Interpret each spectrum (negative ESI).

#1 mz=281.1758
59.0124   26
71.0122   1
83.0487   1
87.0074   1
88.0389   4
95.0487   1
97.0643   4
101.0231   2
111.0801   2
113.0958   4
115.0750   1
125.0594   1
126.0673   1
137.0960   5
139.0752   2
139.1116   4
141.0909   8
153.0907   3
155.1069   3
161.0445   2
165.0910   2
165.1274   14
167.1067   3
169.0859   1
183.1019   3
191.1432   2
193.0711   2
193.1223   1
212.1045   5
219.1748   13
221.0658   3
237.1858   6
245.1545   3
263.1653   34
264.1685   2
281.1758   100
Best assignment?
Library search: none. Formula: undetermined. Neutral losses: H2O to 263.1653, CO2 to 237.1858. CE 27.5.

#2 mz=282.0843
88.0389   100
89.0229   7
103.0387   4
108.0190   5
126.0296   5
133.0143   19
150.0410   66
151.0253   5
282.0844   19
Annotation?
Likely Guanosine, Nc1nc2c(ncn2C2OC(CO)C(O)C2O)c(=O)[nH]1 or a close isomer (C10H13N5O5, [M-H]-). Class: Purine nucleosides. (p = 0.84). CE 27.5.
Possible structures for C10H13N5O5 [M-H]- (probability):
  0.48 Guanosine, Nc1nc2c(ncn2C2OC(CO)C(O)C2O)c(=O)[nH]1
  0.05 Nc1nc2c(ncn2CC2OC(O)C(O)C2O)c(=O)[nH]1
  0.04 Nc1nc2c(ncn2C2(O)COC(CO)C2O)c(=O)[nH]1
  0.43 other
Peaks:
  133.0143 C4H5O5-
  150.0410 C4H8NO5-
  282.0844 C10H12N5O5- precursor

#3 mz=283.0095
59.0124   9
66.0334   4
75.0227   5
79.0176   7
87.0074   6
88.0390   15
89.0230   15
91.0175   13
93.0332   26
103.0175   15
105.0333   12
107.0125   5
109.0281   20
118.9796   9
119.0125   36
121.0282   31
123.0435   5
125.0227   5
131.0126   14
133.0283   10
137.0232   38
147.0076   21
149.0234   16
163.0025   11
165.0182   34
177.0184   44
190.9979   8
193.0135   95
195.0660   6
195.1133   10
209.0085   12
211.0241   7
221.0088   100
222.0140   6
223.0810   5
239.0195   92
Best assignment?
Tentative composition C11H7O9-. CE 27.5.

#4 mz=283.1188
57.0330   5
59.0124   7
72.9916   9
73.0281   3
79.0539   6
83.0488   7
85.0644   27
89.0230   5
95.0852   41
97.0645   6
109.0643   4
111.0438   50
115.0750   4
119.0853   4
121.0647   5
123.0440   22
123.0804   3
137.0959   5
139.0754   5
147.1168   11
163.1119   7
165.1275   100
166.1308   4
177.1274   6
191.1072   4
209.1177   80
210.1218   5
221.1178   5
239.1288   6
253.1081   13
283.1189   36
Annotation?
Tentative composition C14H19O6-. CE 27.5.

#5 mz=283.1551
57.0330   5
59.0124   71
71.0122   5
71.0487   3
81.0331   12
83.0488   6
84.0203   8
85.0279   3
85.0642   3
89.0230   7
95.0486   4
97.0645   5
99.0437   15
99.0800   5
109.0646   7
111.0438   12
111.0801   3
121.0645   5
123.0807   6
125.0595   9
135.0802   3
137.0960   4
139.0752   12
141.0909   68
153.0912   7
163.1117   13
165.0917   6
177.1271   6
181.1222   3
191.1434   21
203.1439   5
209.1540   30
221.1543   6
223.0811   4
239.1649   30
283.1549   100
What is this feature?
Likely formula C15H24O5 ([M-H]-, ion C15H23O5-). CE 27.5.

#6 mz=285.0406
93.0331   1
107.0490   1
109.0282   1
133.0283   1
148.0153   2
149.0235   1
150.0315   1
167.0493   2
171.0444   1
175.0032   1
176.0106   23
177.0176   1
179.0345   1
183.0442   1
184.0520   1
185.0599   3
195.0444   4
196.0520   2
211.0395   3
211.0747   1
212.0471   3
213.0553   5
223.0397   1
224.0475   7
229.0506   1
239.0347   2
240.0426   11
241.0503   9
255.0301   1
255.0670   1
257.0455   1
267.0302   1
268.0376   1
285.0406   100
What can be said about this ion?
Composition C15H9O6-; not identified further. (p = 1.00). CE 27.5.
Peaks:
  195.0444 C13H7O2-
  211.0395 C13H7O3-
  213.0553 C13H9O3-
  224.0475 C14H8O3-•
  229.0506 C13H9O4-
  240.0426 C14H8O4-•
  241.0503 C14H9O4-
  257.0455 C14H9O5-
  285.0406 C15H9O6- precursor

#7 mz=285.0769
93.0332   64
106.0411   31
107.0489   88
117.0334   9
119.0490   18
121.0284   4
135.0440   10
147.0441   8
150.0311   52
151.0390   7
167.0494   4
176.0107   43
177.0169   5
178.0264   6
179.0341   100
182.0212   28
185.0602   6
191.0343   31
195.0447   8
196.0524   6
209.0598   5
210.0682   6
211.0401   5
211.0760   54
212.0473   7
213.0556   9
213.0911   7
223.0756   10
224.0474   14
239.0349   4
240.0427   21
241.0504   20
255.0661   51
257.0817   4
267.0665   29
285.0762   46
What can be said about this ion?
Likely formula C16H14O5 ([M-H]-, ion C16H13O5-). CE 27.5.

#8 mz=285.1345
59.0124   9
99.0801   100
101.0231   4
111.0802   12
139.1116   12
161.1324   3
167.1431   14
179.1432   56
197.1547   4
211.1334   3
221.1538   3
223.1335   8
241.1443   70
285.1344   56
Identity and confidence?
Composition C14H21O6-; not identified further. CE 27.5.

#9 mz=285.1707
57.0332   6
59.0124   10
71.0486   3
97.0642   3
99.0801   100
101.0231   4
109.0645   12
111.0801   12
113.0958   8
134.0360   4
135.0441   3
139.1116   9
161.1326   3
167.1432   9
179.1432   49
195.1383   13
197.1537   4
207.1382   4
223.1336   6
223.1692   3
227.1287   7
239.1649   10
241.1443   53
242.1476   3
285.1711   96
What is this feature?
Composition C15H25O5-; not identified further. CE 27.5.

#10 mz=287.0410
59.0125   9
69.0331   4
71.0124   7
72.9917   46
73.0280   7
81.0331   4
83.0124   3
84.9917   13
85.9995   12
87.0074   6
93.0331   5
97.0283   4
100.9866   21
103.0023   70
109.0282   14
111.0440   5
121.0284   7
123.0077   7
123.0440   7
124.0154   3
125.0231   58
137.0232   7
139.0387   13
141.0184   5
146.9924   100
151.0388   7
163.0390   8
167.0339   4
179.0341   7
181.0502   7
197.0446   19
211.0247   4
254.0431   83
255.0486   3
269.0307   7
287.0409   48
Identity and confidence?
Likely formula C11H12O9 ([M-H]-, ion C11H11O9-). CE 27.5.

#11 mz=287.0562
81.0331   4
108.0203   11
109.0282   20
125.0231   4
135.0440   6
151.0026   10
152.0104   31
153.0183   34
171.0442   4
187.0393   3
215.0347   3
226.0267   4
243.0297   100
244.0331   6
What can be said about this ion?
Composition C15H11O6-; not identified further. CE 27.5.

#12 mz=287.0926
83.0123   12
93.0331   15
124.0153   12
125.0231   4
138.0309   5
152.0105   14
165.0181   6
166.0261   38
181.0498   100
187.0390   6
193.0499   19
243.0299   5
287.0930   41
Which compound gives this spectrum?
Composition C16H15O5-; not identified further. CE 27.5.

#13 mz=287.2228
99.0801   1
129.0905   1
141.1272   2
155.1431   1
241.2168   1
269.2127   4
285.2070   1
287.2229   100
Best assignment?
Composition C16H31O4-; not identified further. CE 27.5.

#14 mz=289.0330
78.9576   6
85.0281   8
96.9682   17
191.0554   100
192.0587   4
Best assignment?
Tentative composition C7H14O10P-. This spectrum alone may not be enough to confirm it. (p = 0.73). CE 27.5.
Possible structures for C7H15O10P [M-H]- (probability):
  0.13 O=C(C(O)C(O)CO)C(O)C(O)COP(=O)(O)O
  0.03 O=P(O)(O)OCC1(O)OC(CO)C(O)C(O)C1O
  0.03 glycero-manno-heptose 7-phosphate, O=P(O)(O)OCC(O)C1OC(O)C(O)C(O)C1O
  0.81 other
Peaks:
  191.0554 C7H11O6-

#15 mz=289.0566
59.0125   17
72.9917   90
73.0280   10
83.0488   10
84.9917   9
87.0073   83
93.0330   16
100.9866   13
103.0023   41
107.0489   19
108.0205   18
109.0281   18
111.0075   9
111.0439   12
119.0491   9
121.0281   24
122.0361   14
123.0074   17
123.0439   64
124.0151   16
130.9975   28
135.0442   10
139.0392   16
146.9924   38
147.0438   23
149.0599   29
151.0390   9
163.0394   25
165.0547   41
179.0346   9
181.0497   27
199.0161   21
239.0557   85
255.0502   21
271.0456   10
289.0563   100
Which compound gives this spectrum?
Likely formula C11H14O9 ([M-H]-, ion C11H13O9-). CE 27.5.

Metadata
Organism listed for the study: Ginkgo biloba
Mass spectrometer: Q Exactive
Dataset: Reference metabolome of Ginkgo biloba, several tissues, redundant spectra removed
